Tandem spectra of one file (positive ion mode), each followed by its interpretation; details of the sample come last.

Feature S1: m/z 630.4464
55.055 54 C4H7+
56.050 70 C3H6N+
57.070 70 C4H9+
60.081 77 C3H10N+
67.054 109 C5H7+
69.070 53 C5H9+
71.073 57
71.086 27
79.054 56 C6H7+
81.070 86 C6H9+
82.065 275 C5H8N+
86.096 228 C5H12N+
93.070 32
95.086 61 C7H11+
96.081 50 C6H10N+
104.107 999 C5H14NO+
109.101 30
146.982 127 C2H5NaO4P+
252.268 22
262.252 151 C18H32N+
263.256 160
264.268 741 C18H34N+
265.272 171
266.276 73
282.277 24
425.395 27
571.373 218 C29H57NaO7P+ (loss of C3H9N)
630.444 88 precursor
Annotation: A weak lead: LPC 24:0, C32H66NO7P, [M+Na]+. Estimated probability 0.68. Retention time: 4.8 min.

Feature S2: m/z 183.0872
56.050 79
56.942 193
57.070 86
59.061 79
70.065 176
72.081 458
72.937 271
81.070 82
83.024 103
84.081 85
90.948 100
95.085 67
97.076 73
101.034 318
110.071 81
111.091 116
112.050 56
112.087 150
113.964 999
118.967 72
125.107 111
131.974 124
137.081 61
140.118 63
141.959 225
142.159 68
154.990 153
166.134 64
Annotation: Small ions: 112.087 C5H10N3+, 112.050 C4H6N3O+, 111.091 C6H11N2+, 110.071 C5H8N3+, 101.034 C3H5N2O2+, 97.076 C5H9N2+, 84.081 C5H10N+, 83.024 C3H3N2O+, 81.070 C6H9+, 72.081 C4H10N+, 70.065 C4H8N+, 59.061 C2H7N2+, 56.050 C3H6N+. Retention time: 5.0 min.

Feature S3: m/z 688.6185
55.054 28
56.050 29
67.054 30
79.054 21
81.070 52 C6H9+
82.065 192 C5H8N+
93.070 25
95.085 23
96.081 24
278.283 55 C19H36N+
280.299 86 C19H38N+
292.299 999 C20H38N+
310.311 68 C20H40NO+
688.617 380 precursor
Annotation: A weak lead: Cer 42:1;O3, C42H83NO4, [M+Na]+. Another ion of the same compound would help confirm this. Estimated probability 0.69. Retention time: 5.4 min.

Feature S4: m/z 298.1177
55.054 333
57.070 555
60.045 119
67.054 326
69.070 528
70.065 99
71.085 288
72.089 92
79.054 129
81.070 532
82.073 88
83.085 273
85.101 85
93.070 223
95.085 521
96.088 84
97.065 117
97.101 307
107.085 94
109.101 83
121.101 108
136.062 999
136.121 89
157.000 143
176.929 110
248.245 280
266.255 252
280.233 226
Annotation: Small ions: 136.062 C5H6N5+, 121.101 C9H13+, 107.085 C8H11+, 97.101 C7H13+, 97.065 C6H9O+, 95.085 C7H11+, 93.070 C7H9+, 85.101 C6H13+, 83.085 C6H11+, 81.070 C6H9+, 79.054 C6H7+, 71.085 C5H11+, 70.065 C4H8N+, 69.070 C5H9+, 67.054 C5H7+, 60.045 C2H6NO+, 57.070 C4H9+, 55.054 C4H7+. Retention time: 5.8 min.

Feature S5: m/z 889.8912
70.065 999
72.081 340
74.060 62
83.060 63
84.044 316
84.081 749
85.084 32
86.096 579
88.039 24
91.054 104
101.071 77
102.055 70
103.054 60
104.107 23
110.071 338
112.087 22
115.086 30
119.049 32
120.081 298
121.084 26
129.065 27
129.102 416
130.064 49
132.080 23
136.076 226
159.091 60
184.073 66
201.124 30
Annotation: Small ions: 159.091 C10H11N2+, 136.076 C8H10NO+, 129.102 C6H13N2O+, 120.081 C8H10N+, 110.071 C5H8N3+, 103.054 C8H7+, 102.055 C4H8NO2+, 101.071 C4H9N2O+, 91.054 C7H7+, 86.096 C5H12N+, 84.081 C5H10N+, 84.044 C4H6NO+, 83.060 C4H7N2+, 74.060 C3H8NO+, 72.081 C4H10N+, 70.065 C4H8N+. Retention time: 5.8 min.

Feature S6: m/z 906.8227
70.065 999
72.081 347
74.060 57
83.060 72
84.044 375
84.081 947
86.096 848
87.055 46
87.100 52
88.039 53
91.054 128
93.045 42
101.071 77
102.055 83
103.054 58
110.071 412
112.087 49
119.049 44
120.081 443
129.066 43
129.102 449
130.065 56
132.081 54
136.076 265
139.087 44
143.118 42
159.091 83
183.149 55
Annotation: Small ions: 159.091 C10H11N2+, 136.076 C8H10NO+, 132.081 C9H10N+, 130.065 C9H8N+, 129.102 C6H13N2O+, 120.081 C8H10N+, 110.071 C5H8N3+, 103.054 C8H7+, 102.055 C4H8NO2+, 101.071 C4H9N2O+, 91.054 C7H7+, 88.039 C3H6NO2+, 86.096 C5H12N+, 84.081 C5H10N+, 84.044 C4H6NO+, 83.060 C4H7N2+, 74.060 C3H8NO+, 72.081 C4H10N+, 70.065 C4H8N+. Retention time: 5.9 min.

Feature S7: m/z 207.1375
55.054 148 C4H7+
67.054 410 C5H7+
69.070 138 C5H9+
79.054 283 C6H7+
80.945 155
81.070 511 C6H9+
91.054 365 C7H7+
93.070 348 C7H9+
95.049 127 C6H7O+
95.085 382 C7H11+
105.070 328 C8H9+
107.085 132 C8H11+
109.064 124 C7H9O+ (loss of C6H10O)
109.101 301 C8H13+ (loss of C5H6O2)
115.964 117
116.966 302
119.085 288 C9H11+ (loss of C4H8O2)
123.023 253
133.101 225 C10H13+ (loss of C3H6O2)
135.023 999
139.982 134
147.116 379 C11H15+ (loss of C2H4O2)
153.033 283
155.977 226
183.971 145
189.127 129 C13H17O+ (loss of H2O)
189.164 296
207.138 266 precursor
Annotation: Composition C13H19O2+; not identified further. Estimated probability 0.99. Retention time: 6.7 min.

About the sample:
Organism or sample type: Mus musculus
Acquired on: Q Exactive
Time: 12 days
Material: stomach tissue
Health: Chagas disease (infected)
Method: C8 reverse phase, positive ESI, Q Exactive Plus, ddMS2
Stomach position: middle
Study: Mice GIMap Stomach Positive
